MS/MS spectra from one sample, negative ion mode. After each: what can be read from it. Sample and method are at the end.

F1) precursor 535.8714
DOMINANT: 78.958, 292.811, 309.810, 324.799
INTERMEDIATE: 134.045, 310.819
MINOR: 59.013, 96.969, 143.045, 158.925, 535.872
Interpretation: Likely inorganic or metal-containing ion. (p = 0.80).

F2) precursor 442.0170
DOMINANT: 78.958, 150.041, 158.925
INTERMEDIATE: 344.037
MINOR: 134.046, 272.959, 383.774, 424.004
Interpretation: Likely Guanosine diphosphate, Nc1nc(=O)c2ncn(C3OC(COP(=O)(O)OP(=O)(O)O)C(O)C3O)c2[nH]1 (C10H15N5O11P2, [M-H]-). Class: Purine nucleotides. (p = 0.82).
Peak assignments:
  78.958 = O3P- metaphosphate
  150.041 = C5H4N5O-
  344.037 = C10H11N5O7P-
  424.004 = C10H12N5O10P2-
Ranked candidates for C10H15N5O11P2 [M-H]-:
  Guanosine diphosphate, Nc1nc(=O)c2ncn(C3OC(COP(=O)(O)OP(=O)(O)O)C(O)C3O)c2[nH]1: 0.82
  not listed: 0.18

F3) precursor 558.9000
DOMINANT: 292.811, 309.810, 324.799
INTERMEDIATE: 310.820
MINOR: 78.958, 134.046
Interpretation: Likely inorganic or metal-containing ion. (p = 0.80).

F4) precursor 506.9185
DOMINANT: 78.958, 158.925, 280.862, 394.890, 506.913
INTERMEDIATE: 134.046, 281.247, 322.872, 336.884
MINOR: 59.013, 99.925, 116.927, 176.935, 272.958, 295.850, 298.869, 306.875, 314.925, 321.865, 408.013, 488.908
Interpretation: Likely inorganic or metal-containing ion. (p = 0.80).

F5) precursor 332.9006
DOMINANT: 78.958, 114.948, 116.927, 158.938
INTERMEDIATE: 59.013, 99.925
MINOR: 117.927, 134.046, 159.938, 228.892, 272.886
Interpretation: Likely inorganic or metal-containing ion. (p = 0.80).

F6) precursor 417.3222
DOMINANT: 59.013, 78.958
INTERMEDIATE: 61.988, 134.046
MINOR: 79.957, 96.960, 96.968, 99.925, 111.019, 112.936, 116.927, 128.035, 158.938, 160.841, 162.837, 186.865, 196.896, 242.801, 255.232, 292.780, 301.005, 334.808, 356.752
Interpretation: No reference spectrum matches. Formula: undetermined. Low-mass fragments fit 128.035 C5H6NO3-, 111.019 C4H3N2O2-.

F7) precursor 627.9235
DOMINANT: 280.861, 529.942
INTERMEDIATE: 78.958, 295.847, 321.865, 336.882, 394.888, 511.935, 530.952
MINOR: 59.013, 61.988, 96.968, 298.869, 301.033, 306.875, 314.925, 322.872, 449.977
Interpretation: Likely inorganic or metal-containing ion. (p = 0.80).

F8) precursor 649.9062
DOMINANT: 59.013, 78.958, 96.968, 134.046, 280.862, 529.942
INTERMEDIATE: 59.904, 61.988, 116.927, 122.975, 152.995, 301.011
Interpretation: Likely inorganic or metal-containing ion. (p = 0.80).

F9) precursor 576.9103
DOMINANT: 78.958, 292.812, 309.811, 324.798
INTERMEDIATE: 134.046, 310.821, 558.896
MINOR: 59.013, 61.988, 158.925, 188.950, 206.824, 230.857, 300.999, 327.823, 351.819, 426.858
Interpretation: Likely inorganic or metal-containing ion. (p = 0.80).

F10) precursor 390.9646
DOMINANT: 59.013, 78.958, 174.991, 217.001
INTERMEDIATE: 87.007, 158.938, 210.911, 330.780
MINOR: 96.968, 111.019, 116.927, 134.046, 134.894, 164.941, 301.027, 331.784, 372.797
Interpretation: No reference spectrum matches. Formula: undetermined. Low-mass fragments fit 87.007 C3H3O3-, 59.013 C2H3O2-.

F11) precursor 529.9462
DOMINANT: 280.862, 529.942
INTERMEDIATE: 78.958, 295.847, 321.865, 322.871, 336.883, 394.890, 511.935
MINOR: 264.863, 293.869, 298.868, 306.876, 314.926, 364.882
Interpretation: Likely inorganic or metal-containing ion. (p = 0.80).

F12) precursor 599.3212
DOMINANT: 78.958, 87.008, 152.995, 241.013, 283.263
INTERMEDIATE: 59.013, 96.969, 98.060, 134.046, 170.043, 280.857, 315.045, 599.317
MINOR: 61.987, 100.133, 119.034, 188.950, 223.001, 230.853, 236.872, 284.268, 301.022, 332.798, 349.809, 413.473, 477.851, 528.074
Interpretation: Likely the lipid LPI 18:0 (C27H53O12P, [M-H]-). (p = 0.74).
Peak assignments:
  59.013 = C2H3O2-
  78.958 = O3P-
  87.008 = C3H3O3-
  96.969 = H2O4P-
  119.034 = C4H7O4-
  152.995 = C3H6O5P-
  283.263 = C18H35O2-
  315.045 = C9H16O10P-
  599.317 = precursor

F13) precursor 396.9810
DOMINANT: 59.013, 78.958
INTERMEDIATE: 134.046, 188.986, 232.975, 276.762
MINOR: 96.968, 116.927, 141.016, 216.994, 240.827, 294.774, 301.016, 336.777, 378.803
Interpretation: Likely inorganic or metal-containing ion. (p = 0.80).

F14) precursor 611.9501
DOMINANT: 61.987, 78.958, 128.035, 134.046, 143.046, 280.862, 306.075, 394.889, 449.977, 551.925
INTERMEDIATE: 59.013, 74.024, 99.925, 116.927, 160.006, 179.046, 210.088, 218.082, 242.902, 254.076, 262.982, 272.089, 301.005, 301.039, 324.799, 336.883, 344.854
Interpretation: Likely inorganic or metal-containing ion. This scan alone may not settle the call. (p = 0.78).

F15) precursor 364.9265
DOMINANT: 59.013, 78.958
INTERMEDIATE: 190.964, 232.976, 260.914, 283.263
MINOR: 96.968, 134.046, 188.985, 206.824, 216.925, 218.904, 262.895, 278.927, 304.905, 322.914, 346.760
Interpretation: Likely inorganic or metal-containing ion. (p = 0.80).

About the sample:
Source given for the study: Rattus norvegicus
Mass spectrometer: Thermo Q Exactive HF-X Orbitrap
Sample: method: negative ion mode, reversed phase HSS T3; material: Rat H9C2 cell line; chromatography: Reversed phase; ACQUITY UPLC HSS T3 (100 x 2.1mm,1.8um)
Study: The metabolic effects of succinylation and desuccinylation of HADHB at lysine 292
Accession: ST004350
